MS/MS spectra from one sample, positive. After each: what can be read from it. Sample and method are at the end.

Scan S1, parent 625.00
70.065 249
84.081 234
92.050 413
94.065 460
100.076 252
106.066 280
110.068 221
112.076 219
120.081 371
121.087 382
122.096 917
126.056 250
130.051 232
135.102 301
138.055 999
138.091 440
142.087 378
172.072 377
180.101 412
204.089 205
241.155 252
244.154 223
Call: Likely inorganic or metal-containing ion. This scan alone may not settle the call. RT = 29 s

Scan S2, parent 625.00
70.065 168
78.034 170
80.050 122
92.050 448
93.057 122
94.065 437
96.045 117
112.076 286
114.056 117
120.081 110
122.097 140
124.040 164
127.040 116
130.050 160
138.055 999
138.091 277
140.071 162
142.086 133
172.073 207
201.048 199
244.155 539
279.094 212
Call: Likely inorganic or metal-containing ion. This scan alone may not settle the call. RT = 31 s

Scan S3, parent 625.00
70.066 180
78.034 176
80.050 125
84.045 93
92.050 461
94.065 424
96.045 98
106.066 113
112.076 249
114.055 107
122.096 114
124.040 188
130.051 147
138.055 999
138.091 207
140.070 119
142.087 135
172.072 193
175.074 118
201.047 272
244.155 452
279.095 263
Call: Likely inorganic or metal-containing ion. This scan alone may not settle the call. RT = 32 s

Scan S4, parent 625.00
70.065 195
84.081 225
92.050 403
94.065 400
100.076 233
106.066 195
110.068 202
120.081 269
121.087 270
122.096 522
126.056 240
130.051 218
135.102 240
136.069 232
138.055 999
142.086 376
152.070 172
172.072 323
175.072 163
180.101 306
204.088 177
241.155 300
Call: Likely inorganic or metal-containing ion. This scan alone may not settle the call. RT = 29 s

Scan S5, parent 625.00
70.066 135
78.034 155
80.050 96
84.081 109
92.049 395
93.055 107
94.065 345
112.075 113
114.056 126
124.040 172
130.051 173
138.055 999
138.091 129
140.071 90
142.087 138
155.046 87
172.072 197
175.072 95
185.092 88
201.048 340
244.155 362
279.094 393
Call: Likely inorganic or metal-containing ion. This scan alone may not settle the call. RT = 33 s

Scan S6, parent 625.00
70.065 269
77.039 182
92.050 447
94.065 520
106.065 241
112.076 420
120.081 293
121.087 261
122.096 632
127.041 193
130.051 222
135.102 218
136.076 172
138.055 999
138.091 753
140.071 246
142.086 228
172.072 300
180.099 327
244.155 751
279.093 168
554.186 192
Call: Likely inorganic or metal-containing ion. This scan alone may not settle the call. RT = 30 s

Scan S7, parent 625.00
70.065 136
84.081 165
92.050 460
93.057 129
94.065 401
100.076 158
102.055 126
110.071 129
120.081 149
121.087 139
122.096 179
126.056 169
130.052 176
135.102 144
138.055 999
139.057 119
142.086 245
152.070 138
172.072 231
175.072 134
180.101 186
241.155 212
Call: Likely inorganic or metal-containing ion. This scan alone may not settle the call. RT = 29 s

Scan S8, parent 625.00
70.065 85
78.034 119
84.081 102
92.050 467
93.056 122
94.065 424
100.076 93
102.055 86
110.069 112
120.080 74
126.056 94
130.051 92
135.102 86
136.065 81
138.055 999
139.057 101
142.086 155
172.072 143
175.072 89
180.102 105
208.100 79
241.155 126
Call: Likely inorganic or metal-containing ion. This scan alone may not settle the call. RT = 28 s

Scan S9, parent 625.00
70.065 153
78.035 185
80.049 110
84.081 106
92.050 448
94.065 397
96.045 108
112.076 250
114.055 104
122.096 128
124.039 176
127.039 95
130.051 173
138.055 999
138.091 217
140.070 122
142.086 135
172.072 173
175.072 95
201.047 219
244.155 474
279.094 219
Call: Likely inorganic or metal-containing ion. This scan alone may not settle the call. RT = 31 s

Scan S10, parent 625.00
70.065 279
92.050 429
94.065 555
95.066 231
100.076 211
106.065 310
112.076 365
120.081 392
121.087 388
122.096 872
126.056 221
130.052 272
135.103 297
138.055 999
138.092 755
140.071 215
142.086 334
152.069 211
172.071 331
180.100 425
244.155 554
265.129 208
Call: Likely inorganic or metal-containing ion. This scan alone may not settle the call. RT = 30 s

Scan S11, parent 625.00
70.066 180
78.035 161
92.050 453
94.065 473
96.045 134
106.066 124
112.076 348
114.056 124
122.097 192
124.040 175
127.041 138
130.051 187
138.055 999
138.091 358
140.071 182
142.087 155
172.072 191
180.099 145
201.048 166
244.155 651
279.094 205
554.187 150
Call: Likely inorganic or metal-containing ion. This scan alone may not settle the call. RT = 31 s

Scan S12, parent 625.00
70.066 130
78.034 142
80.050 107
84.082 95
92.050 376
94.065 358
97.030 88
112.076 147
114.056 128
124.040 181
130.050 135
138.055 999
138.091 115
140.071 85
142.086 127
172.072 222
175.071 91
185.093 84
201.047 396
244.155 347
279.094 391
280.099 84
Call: Likely inorganic or metal-containing ion. This scan alone may not settle the call. RT = 34 s

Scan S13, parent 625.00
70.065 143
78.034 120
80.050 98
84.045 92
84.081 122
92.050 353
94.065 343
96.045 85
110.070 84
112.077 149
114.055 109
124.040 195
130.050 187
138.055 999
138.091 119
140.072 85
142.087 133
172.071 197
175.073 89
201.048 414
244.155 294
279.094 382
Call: Likely inorganic or metal-containing ion. This scan alone may not settle the call. RT = 34 s

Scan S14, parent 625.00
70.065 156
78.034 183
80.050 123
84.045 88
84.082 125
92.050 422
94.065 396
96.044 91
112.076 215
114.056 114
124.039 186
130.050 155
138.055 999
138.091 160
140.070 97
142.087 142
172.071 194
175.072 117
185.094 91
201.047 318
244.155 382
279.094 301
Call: Likely inorganic or metal-containing ion. This scan alone may not settle the call. RT = 33 s

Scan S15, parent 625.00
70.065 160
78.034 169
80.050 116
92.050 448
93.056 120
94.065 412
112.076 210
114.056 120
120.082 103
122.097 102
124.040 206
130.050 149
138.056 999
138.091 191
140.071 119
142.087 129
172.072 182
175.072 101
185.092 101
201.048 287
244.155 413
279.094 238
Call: Likely inorganic or metal-containing ion. This scan alone may not settle the call. RT = 32 s

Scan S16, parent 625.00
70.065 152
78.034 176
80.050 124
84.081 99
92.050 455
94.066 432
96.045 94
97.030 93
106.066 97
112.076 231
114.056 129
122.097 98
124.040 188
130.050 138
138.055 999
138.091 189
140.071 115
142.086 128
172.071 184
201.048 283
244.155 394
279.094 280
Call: Likely inorganic or metal-containing ion. This scan alone may not settle the call. RT = 32 s

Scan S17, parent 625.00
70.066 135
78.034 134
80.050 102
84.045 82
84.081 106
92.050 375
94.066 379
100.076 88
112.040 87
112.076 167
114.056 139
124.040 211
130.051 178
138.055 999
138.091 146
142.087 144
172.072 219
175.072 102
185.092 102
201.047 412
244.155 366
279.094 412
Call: Likely inorganic or metal-containing ion. This scan alone may not settle the call. RT = 34 s

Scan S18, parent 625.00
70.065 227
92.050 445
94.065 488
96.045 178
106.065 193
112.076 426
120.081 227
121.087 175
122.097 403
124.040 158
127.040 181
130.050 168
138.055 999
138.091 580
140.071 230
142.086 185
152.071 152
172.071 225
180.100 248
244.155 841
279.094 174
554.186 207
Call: Likely inorganic or metal-containing ion. This scan alone may not settle the call. RT = 30 s

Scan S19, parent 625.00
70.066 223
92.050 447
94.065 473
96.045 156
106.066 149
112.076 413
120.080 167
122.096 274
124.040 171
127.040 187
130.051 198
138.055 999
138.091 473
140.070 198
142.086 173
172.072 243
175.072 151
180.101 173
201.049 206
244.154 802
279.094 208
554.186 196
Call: Likely inorganic or metal-containing ion. This scan alone may not settle the call. RT = 30 s

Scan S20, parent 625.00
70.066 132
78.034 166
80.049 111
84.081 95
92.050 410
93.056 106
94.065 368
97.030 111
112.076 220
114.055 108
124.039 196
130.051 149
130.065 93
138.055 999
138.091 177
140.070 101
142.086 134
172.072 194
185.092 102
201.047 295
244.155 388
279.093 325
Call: Likely inorganic or metal-containing ion. This scan alone may not settle the call. RT = 33 s

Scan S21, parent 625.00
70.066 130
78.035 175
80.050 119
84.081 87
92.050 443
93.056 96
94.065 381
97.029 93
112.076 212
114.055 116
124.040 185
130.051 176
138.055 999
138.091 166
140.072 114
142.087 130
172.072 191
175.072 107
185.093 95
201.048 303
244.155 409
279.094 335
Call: Likely inorganic or metal-containing ion. This scan alone may not settle the call. RT = 32 s

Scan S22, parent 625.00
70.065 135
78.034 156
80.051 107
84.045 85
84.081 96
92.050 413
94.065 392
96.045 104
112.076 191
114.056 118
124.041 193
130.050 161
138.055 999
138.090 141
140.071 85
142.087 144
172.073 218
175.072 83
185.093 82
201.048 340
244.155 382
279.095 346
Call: Likely inorganic or metal-containing ion. This scan alone may not settle the call. RT = 33 s

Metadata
Source given for the study: cover crops
Study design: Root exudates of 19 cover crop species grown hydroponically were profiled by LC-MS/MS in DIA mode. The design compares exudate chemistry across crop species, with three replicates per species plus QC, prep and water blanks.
Material: root exudate
Method: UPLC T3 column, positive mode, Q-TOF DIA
Setting: hydroponic
Study: CoverCrop RootExudates LCMS/MS DIA
Keywords: cover crops, root exudates
